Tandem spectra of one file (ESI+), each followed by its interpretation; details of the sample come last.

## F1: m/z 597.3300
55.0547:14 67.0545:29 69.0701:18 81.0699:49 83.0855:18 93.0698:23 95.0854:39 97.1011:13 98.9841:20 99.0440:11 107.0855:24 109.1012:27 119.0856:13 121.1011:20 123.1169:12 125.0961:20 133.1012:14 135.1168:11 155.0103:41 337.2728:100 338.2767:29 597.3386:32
Low-mass fragments fit 135.1168 C10H15+, 133.1012 C10H13+, 123.1169 C9H15+, 119.0856 C9H11+, 109.1012 C8H13+, 107.0855 C8H11+, 97.1011 C7H13+, 95.0854 C7H11+, 93.0698 C7H9+, 83.0855 C6H11+, 81.0699 C6H9+, 69.0701 C5H9+, 67.0545 C5H7+, 55.0547 C4H7+. No confident formula. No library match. Observed at 5.1 min.

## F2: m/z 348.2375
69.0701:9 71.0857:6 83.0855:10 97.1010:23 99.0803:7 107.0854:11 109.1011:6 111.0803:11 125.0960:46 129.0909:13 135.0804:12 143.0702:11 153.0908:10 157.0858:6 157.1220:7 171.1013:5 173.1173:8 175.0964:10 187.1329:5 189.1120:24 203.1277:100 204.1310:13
Ion C17H34NO6+, likely [M+NH4]+ of C17H30O6; structure open. Confidence 0.83. Observed at 5.1 min.
Peaks:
  m/z 69.0701 C5H9+
  m/z 71.0857 C5H11+
  m/z 83.0855 C6H11+
  m/z 97.1010 C7H13+
  m/z 99.0803 C6H11O+
  m/z 107.0854 C8H11+
  m/z 109.1011 C8H13+
  m/z 111.0803 C7H11O+
  m/z 129.0909 C7H13O2+
  m/z 135.0804 C9H11O+
  m/z 143.0702 C7H11O3+
  m/z 153.0908 C9H13O2+
  m/z 157.0858 C8H13O3+
  m/z 157.1220 C9H17O2+
  m/z 171.1013 C9H15O3+
  m/z 173.1173 C9H17O3+
  m/z 175.0964 C8H15O4+
  m/z 187.1329 C10H19O3+
  m/z 189.1120 C9H17O4+
  m/z 203.1277 C10H19O4+

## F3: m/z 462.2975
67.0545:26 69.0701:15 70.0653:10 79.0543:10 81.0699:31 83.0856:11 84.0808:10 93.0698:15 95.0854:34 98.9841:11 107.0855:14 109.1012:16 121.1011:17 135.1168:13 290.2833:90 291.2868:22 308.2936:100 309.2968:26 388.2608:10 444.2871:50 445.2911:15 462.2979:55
Likely the lipid LPE O-18:3 (C23H44NO6P, [M+H]+). Confidence 0.85. Observed at 5.1 min.
Peaks:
  m/z 67.0545 C5H7+
  m/z 69.0701 C5H9+
  m/z 70.0653 C4H8N+
  m/z 79.0543 C6H7+
  m/z 81.0699 C6H9+
  m/z 83.0856 C6H11+
  m/z 84.0808 C5H10N+
  m/z 93.0698 C7H9+
  m/z 95.0854 C7H11+
  m/z 98.9841 H4O4P+
  m/z 107.0855 C8H11+
  m/z 109.1012 C8H13+
  m/z 135.1168 C10H15+
  m/z 290.2833 C20H36N+
  m/z 308.2936 C20H38NO+
  m/z 388.2608 C20H39NO4P+ loss of C3H6O2
  m/z 444.2871 C23H43NO5P+ loss of H2O
  m/z 462.2979 C23H45NO6P+ (precursor)

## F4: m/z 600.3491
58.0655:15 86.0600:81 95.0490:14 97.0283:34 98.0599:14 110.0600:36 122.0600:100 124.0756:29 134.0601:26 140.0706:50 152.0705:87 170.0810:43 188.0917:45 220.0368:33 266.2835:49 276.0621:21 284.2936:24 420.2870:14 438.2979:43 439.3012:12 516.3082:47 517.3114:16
Neutral losses: C6H10O5 to 438.2979, C6H12O6 to 420.2870. Low-mass fragments fit 86.0600 C4H8NO+, 58.0655 C3H8N+. Candidate ion formulas, none certain: C27H55NO11P+ (score 0.11, explains 100%). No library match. Observed at 5.1 min.

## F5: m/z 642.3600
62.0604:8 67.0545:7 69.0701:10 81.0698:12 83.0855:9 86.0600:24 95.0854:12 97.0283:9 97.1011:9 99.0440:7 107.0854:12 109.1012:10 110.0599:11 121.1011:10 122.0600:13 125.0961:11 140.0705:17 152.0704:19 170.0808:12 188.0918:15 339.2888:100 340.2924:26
Low-mass fragments fit 109.1012 C8H13+, 107.0854 C8H11+, 97.1011 C7H13+, 95.0854 C7H11+, 86.0600 C4H8NO+, 83.0855 C6H11+, 81.0698 C6H9+, 69.0701 C5H9+, 67.0545 C5H7+, 62.0604 C2H8NO+. No confident formula. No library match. Observed at 5.1 min.

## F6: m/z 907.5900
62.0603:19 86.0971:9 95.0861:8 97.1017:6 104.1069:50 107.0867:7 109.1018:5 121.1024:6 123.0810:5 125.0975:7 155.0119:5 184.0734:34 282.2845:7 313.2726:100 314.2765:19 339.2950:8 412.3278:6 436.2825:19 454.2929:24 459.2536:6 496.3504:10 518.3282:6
Low-mass fragments fit 109.1018 C8H13+, 107.0867 C8H11+, 104.1069 C5H14NO+, 97.1017 C7H13+, 95.0861 C7H11+, 86.0971 C5H12N+, 62.0603 C2H8NO+. Commonly read as 104.1069 (choline), though other structures fit. No confident formula. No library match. Observed at 5.1 min.

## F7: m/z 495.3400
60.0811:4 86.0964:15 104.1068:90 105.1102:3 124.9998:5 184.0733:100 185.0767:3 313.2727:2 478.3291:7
Low-mass fragments fit 104.1068 C5H14NO+, 86.0964 C5H12N+. Commonly read as 104.1068 (choline), though other structures fit. No confident formula. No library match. Observed at 5.1 min.

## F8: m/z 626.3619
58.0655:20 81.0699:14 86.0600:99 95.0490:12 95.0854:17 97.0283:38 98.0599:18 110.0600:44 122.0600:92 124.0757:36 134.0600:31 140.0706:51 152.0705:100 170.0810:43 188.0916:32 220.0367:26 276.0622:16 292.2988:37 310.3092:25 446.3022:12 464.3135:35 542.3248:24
Neutral losses: C6H10O5 to 464.3135, C6H12O6 to 446.3022. Low-mass fragments fit 95.0854 C7H11+, 86.0600 C4H8NO+, 81.0699 C6H9+, 58.0655 C3H8N+. No confident formula. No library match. Observed at 5.1 min.

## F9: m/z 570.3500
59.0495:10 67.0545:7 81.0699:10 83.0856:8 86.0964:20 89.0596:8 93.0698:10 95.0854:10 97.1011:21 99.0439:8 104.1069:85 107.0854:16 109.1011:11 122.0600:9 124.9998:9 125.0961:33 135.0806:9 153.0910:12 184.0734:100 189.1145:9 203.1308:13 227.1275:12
Ion C30H53NO7P+, likely [M+H]+ of C30H52NO7P; structure open. Likely class: Glycerophospholipids. This scan alone may not settle the call. Confidence 0.84. Observed at 5.1 min.
Peaks:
  m/z 59.0495 C3H7O+
  m/z 67.0545 C5H7+
  m/z 81.0699 C6H9+
  m/z 83.0856 C6H11+
  m/z 86.0964 C5H12N+
  m/z 93.0698 C7H9+
  m/z 95.0854 C7H11+
  m/z 97.1011 C7H13+
  m/z 99.0439 C5H7O2+
  m/z 104.1069 C5H14NO+
  m/z 107.0854 C8H11+
  m/z 109.1011 C8H13+
  m/z 122.0600 C7H8NO+
  m/z 124.9998 C2H6O4P+
  m/z 135.0806 C9H11O+
  m/z 153.0910 C9H13O2+
  m/z 184.0734 C5H15NO4P+
  m/z 227.1275 C12H19O4+

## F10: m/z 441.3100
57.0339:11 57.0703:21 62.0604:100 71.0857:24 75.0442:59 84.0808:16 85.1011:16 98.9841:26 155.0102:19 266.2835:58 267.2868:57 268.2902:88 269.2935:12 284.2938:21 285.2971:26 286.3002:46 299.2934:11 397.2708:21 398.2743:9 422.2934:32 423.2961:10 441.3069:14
Low-mass fragments fit 85.1011 C6H13+, 84.0808 C5H10N+, 75.0442 C3H7O2+, 71.0857 C5H11+, 62.0604 C2H8NO+, 57.0703 C4H9+, 57.0339 C3H5O+. Commonly read as 84.0808 (lysine or pipecolate immonium), though other structures fit. No confident formula. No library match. Observed at 5.2 min.

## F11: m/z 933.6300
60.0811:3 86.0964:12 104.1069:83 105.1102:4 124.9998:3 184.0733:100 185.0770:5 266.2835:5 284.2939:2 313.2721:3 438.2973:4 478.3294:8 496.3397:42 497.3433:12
Low-mass fragments fit 104.1069 C5H14NO+, 86.0964 C5H12N+. Commonly read as 104.1069 (choline), though other structures fit. No confident formula. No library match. Observed at 5.2 min.

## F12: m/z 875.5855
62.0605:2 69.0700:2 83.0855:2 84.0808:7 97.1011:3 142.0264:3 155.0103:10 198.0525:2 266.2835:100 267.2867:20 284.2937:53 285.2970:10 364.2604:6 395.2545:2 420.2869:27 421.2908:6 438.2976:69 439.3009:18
Best ion formula, uncertain: C42H89N2O12P2+. Confidence 0.58. Observed at 5.2 min.
Peaks:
  m/z 84.0808 C5H10N+
  m/z 155.0103 C3H8O5P+
  m/z 266.2835 C18H36N+
  m/z 284.2937 C18H38NO+

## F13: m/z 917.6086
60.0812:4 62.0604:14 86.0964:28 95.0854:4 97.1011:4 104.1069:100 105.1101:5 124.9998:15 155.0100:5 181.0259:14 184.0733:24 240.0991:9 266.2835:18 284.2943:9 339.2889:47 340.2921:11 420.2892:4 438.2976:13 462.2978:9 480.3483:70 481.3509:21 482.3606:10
Low-mass fragments fit 104.1069 C5H14NO+, 86.0964 C5H12N+, 62.0604 C2H8NO+. Commonly read as 104.1069 (choline), though other structures fit. No confident formula. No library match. Observed at 5.2 min.

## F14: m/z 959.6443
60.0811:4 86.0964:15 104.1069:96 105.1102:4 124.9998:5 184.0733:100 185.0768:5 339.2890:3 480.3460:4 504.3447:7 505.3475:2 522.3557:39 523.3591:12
Low-mass fragments fit 104.1069 C5H14NO+, 86.0964 C5H12N+. Commonly read as 104.1069 (choline), though other structures fit. No confident formula. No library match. Observed at 5.2 min.

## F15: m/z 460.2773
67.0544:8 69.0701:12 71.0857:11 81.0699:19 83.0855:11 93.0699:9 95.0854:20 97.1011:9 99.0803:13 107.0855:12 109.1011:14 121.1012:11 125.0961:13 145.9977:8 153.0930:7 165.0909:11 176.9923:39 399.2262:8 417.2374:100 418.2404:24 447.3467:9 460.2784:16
A weak lead: LPE O-16:1, C21H44NO6P, [M+Na]+. Confidence 0.58. Observed at 5.2 min.
Peaks:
  m/z 67.0544 C5H7+
  m/z 69.0701 C5H9+
  m/z 71.0857 C5H11+
  m/z 81.0699 C6H9+
  m/z 83.0855 C6H11+
  m/z 93.0699 C7H9+
  m/z 95.0854 C7H11+
  m/z 97.1011 C7H13+
  m/z 99.0803 C6H11O+
  m/z 107.0855 C8H11+
  m/z 109.1011 C8H13+
  m/z 145.9977 C2H6NNaO3P+
  m/z 165.0909 C10H13O2+
  m/z 176.9923 C3H7NaO5P+
  m/z 399.2262 C19H37NaO5P+ loss of C2H7NO
  m/z 417.2374 C19H39NaO6P+ loss of C2H5N
  m/z 460.2784 C21H44NNaO6P+ (precursor)

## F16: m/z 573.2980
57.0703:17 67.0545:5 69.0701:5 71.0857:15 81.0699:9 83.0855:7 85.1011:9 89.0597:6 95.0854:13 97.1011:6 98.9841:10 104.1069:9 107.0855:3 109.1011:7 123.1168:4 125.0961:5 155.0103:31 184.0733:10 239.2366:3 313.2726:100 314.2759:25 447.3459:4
Likely the lipid LPI 16:0 (C25H49O12P, [M+H]+). Confidence 0.76. Observed at 5.2 min.
Peaks:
  m/z 57.0703 C4H9+
  m/z 67.0545 C5H7+
  m/z 69.0701 C5H9+
  m/z 71.0857 C5H11+
  m/z 81.0699 C6H9+
  m/z 83.0855 C6H11+
  m/z 85.1011 C6H13+
  m/z 89.0597 C4H9O2+
  m/z 95.0854 C7H11+
  m/z 97.1011 C7H13+
  m/z 98.9841 H4O4P+
  m/z 109.1011 C8H13+
  m/z 155.0103 C3H8O5P+
  m/z 313.2726 C19H37O3+

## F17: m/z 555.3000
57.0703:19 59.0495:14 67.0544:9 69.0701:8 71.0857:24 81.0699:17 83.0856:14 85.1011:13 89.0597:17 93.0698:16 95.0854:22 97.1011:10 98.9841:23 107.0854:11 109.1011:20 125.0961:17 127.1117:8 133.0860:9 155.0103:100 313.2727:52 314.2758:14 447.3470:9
Low-mass fragments fit 109.1011 C8H13+, 107.0854 C8H11+, 97.1011 C7H13+, 95.0854 C7H11+, 93.0698 C7H9+, 89.0597 C4H9O2+, 85.1011 C6H13+, 83.0856 C6H11+, 81.0699 C6H9+, 71.0857 C5H11+, 69.0701 C5H9+, 67.0544 C5H7+, 59.0495 C3H7O+, 57.0703 C4H9+. Commonly read as 89.0597 (polyethylene glycol unit), though other structures fit. Candidate ion formulas, none certain: C29H49O6P2+ (score 0.11, explains 100%). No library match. Observed at 5.2 min.

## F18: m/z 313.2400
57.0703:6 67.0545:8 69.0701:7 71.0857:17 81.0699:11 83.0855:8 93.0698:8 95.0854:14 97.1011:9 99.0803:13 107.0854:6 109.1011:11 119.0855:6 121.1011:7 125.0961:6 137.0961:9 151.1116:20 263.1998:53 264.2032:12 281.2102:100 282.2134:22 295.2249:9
Ion C18H33O4+, likely [M+H]+ of C18H32O4; structure open. Confidence 0.73. Observed at 5.2 min.
Peaks:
  m/z 57.0703 C4H9+
  m/z 67.0545 C5H7+
  m/z 69.0701 C5H9+
  m/z 71.0857 C5H11+
  m/z 81.0699 C6H9+
  m/z 83.0855 C6H11+
  m/z 93.0698 C7H9+
  m/z 95.0854 C7H11+
  m/z 97.1011 C7H13+
  m/z 99.0803 C6H11O+
  m/z 107.0854 C8H11+
  m/z 109.1011 C8H13+
  m/z 119.0855 C9H11+
  m/z 137.0961 C9H13O+
  m/z 151.1116 C10H15O+
  m/z 263.1998 C17H27O2+ loss of CH6O2
  m/z 281.2102 C17H29O3+ loss of CH4O
  m/z 295.2249 C18H31O3+ loss of H2O

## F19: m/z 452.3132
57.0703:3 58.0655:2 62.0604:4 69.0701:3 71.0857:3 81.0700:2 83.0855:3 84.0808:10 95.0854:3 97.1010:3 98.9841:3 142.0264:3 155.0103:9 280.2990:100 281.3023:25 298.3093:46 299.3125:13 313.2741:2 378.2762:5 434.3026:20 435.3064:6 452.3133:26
A weak lead: LPE O-17:1, C22H46NO6P, [M+H]+. Confidence 0.62. Observed at 5.2 min.
Peaks:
  m/z 84.0808 C5H10N+
  m/z 155.0103 C3H8O5P+
  m/z 280.2990 C19H38N+
  m/z 298.3093 C19H40NO+
  m/z 378.2762 C19H41NO4P+ loss of C3H6O2
  m/z 434.3026 C22H45NO5P+ loss of H2O
  m/z 452.3133 C22H47NO6P+ (precursor)

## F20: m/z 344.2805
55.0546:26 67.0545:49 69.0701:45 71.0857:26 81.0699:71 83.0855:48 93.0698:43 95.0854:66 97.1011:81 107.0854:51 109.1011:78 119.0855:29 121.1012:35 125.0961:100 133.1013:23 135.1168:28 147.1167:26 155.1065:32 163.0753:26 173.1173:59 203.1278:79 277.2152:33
Ion C19H38NO4+, likely [M+NH4]+ of C19H34O4; structure open. Confidence 0.85. Observed at 5.3 min.
Peaks:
  m/z 55.0546 C4H7+
  m/z 67.0545 C5H7+
  m/z 69.0701 C5H9+
  m/z 71.0857 C5H11+
  m/z 81.0699 C6H9+
  m/z 83.0855 C6H11+
  m/z 93.0698 C7H9+
  m/z 95.0854 C7H11+
  m/z 97.1011 C7H13+
  m/z 107.0854 C8H11+
  m/z 109.1011 C8H13+
  m/z 119.0855 C9H11+
  m/z 133.1013 C10H13+
  m/z 135.1168 C10H15+
  m/z 147.1167 C11H15+
  m/z 155.1065 C9H15O2+
  m/z 163.0753 C10H11O2+
  m/z 173.1173 C9H17O3+
  m/z 203.1278 C10H19O4+
  m/z 277.2152 C18H29O2+ loss of CH9NO2

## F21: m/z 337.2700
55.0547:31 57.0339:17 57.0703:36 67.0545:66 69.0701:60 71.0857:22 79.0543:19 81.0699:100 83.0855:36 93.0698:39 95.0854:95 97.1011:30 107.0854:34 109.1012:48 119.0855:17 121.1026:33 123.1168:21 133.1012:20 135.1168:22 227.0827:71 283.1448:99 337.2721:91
Best ion formula, uncertain: C21H37O3+. Possibly formed in the source. Confidence 0.68. Observed at 5.3 min.
Peaks:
  m/z 55.0547 C4H7+
  m/z 57.0339 C3H5O+
  m/z 57.0703 C4H9+
  m/z 67.0545 C5H7+
  m/z 69.0701 C5H9+
  m/z 71.0857 C5H11+
  m/z 79.0543 C6H7+
  m/z 81.0699 C6H9+
  m/z 83.0855 C6H11+
  m/z 93.0698 C7H9+
  m/z 95.0854 C7H11+
  m/z 97.1011 C7H13+
  m/z 107.0854 C8H11+
  m/z 109.1012 C8H13+
  m/z 119.0855 C9H11+
  m/z 123.1168 C9H15+
  m/z 133.1012 C10H13+
  m/z 135.1168 C10H15+
  m/z 337.2721 C21H37O3+ (precursor)

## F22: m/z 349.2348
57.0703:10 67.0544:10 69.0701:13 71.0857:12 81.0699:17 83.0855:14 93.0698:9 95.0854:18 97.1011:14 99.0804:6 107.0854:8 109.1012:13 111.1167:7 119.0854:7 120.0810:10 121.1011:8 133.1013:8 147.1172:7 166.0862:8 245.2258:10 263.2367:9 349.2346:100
Neutral losses: C3H2O3 to 263.2367. Low-mass fragments fit 147.1172 C11H15+, 133.1013 C10H13+, 120.0810 C8H10N+, 119.0854 C9H11+, 111.1167 C8H15+, 109.1012 C8H13+, 107.0854 C8H11+, 97.1011 C7H13+, 95.0854 C7H11+, 93.0698 C7H9+, 83.0855 C6H11+, 81.0699 C6H9+, 71.0857 C5H11+, 69.0701 C5H9+, 67.0544 C5H7+, 57.0703 C4H9+. Commonly read as 120.0810 (phenylalanine immonium), though other structures fit. Candidate ion formulas, none certain: C21H33O4+ (score 0.27, explains 91%). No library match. Observed at 5.3 min.

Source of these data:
Sample origin: Homo sapiens
Instrument: Q Exactive
Preparation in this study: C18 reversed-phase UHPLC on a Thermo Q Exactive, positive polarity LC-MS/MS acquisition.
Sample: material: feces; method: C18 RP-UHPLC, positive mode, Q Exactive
Project: ONR HumanStudy
Accession: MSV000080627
